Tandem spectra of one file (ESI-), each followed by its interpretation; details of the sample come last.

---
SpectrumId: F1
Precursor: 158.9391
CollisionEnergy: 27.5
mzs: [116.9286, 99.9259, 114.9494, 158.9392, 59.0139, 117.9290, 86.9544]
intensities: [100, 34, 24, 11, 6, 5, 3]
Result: Likely inorganic or metal-containing ion. Estimated probability 0.80.

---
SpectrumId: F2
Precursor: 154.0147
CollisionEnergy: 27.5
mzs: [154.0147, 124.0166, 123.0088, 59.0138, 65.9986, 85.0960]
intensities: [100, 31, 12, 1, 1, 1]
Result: Tentatively 4-Nitrocatechol, O=[N+]([O-])c1ccc(O)c(O)c1 (C6H5NO4, [M-H]-).

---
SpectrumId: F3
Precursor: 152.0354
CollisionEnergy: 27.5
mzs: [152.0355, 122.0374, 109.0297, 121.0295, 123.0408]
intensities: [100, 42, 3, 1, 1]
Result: Ion C7H6NO3-, likely [M-H]- of C7H7NO3; structure open.

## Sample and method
Organism listed for the study: Cercis glabra
Mass spectrometer: Q Exactive
Dataset: Reference metabolome of Cercis glabra, several tissues, redundant spectra removed
